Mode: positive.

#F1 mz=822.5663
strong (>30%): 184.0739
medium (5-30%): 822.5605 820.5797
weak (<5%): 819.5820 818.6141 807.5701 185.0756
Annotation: Probably PC 38:6;O, C46H80NO9P, as [M+H]+. A better scan would help confirm this. (p = 0.81). Retention 12.2 min.

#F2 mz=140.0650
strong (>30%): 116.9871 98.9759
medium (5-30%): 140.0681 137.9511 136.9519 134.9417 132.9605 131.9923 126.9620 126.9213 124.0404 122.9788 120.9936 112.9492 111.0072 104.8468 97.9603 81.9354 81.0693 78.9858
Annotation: Fragments with one fitting formula: 81.0693 C6H9+. No formula scored well. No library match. Retention 15.0 min.

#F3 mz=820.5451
strong (>30%): 184.0733 [C5H15NO4P+]
medium (5-30%): 820.5446 [C46H79NO9P+ precursor] 804.5544 761.4778 [C43H70O9P+] 146.9814
weak (<5%): 818.5748 805.5499 637.4846 185.0794
Annotation: C46H79NO9P+; most likely C46H78NO9P as [M+H]+. No structure assigned. (p = 0.75). Retention 11.8 min.

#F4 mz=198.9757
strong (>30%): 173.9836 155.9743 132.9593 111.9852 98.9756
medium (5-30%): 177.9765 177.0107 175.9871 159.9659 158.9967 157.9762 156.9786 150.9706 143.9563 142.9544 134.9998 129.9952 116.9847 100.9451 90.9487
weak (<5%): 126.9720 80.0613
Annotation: Likely inorganic or metal-containing ion. (p = 0.80). Retention 15.0 min.

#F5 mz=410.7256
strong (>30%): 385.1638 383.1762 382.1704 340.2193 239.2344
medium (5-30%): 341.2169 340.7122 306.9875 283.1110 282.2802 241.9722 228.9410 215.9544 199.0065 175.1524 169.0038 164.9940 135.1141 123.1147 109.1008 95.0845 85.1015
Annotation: Fragments with one fitting formula: 109.1008 C8H13+, 85.1015 C6H13+. No formula scored well. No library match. Retention 13.2 min.

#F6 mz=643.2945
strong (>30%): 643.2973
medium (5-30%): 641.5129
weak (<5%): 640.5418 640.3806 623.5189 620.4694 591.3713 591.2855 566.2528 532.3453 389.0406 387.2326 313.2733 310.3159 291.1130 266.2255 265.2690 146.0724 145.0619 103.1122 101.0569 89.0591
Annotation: Fragments with one fitting formula: 103.1122 C6H15O+, 89.0591 C4H9O2+. No formula scored well. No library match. Retention 12.1 min.

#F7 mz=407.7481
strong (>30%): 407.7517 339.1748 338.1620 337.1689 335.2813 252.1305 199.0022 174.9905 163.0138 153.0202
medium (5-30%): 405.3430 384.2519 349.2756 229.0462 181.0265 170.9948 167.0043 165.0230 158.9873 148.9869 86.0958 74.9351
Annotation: Fragments with one fitting formula: 86.0958 C5H12N+. No formula scored well. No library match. Retention 12.3 min.

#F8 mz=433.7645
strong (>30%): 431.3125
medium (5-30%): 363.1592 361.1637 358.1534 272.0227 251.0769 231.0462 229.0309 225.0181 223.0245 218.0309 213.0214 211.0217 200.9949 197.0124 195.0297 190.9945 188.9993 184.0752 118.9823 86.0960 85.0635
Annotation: Fragments with one fitting formula: 86.0960 C5H12N+. No formula scored well. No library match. Retention 12.0 min.

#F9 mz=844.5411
strong (>30%): 844.5462 [C46H80NNaO9P+ precursor] 661.4776 184.0730
medium (5-30%): 842.5855 842.5121 841.5556 841.0709 840.5751 787.4769 786.4857 785.4732 [C43H71NaO9P+] 662.4846 479.3603 185.0804 [C9H13O4+] 146.9834 [C4H4O4P+] 124.9998
weak (<5%): 826.5939 663.4796 643.4658 526.3401 86.0996 83.0811
Annotation: Ion formula probably C46H80NNaO9P+. Another ion of the same compound would help confirm this. (p = 0.87). Retention 11.6 min.

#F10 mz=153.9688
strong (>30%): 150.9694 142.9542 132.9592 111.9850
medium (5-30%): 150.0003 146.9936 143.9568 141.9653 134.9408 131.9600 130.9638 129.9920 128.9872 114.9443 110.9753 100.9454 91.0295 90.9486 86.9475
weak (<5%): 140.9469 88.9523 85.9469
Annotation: Likely inorganic or metal-containing ion. (p = 0.80). Retention 15.0 min.

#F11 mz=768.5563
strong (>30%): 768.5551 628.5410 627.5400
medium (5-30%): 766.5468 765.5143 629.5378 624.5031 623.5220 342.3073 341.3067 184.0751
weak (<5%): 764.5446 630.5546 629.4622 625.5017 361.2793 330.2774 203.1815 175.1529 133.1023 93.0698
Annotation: Composition C43H79NO8P+; not identified further. Retention 12.9 min.

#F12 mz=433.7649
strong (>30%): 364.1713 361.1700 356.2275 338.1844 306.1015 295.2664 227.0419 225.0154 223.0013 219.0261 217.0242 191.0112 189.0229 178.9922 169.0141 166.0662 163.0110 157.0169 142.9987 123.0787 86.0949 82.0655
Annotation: Fragments with one fitting formula: 86.0949 C5H12N+, 82.0655 C5H8N+. No formula scored well. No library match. Retention 11.7 min.

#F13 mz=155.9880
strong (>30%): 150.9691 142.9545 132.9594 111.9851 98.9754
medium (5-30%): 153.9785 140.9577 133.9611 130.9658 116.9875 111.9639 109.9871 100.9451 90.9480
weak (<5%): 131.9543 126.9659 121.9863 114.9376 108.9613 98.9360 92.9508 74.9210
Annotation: Likely inorganic or metal-containing ion. (p = 0.80). Retention 15.0 min.

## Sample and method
Sample origin: Mus musculus
Mass spectrometer: maXis
Health: autism spectrum disorder model
Project: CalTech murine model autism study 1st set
